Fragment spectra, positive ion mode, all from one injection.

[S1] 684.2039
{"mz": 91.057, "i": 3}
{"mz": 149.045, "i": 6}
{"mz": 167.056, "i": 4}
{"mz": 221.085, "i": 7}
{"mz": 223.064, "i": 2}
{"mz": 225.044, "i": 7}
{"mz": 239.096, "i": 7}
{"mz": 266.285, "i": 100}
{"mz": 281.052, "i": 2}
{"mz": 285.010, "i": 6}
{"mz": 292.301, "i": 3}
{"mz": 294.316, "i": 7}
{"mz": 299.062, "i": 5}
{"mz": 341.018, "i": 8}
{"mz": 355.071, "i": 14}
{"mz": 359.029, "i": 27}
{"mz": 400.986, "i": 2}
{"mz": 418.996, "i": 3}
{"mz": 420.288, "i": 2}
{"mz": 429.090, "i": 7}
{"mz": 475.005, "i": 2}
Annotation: Reads as siloxane background ion. Elutes at 21.9 min.

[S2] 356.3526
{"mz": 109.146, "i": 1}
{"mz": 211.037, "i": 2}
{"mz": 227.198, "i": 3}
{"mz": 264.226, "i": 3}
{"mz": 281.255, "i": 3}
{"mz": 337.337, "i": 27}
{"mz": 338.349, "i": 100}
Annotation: Best ion formula, uncertain: C22H46NO2+. Some main peaks are unassigned, so the spectrum may be mixed. Elutes at 21.9 min.

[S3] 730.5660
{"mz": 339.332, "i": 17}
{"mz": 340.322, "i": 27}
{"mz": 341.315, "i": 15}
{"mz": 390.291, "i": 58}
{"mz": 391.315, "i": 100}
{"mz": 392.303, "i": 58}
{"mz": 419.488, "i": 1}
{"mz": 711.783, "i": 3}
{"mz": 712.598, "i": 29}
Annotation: Best ion formula, uncertain: C41H79NO7P+. The selected precursor is its M+2 isotope peak. Elutes at 22.0 min.

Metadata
Organism or sample type: Homo sapiens
Mass spectrometer: LTQ Orbitrap Velos
Preparation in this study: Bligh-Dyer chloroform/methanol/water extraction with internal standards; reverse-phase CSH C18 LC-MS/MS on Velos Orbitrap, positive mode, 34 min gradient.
Time: 48 h
Strain: HEK293T
Treatment: viral protein E plasmid
Material: cells
Study: A global lipid map reveals host dependency factors conserved across SARS-CoV-2 variants
MassIVE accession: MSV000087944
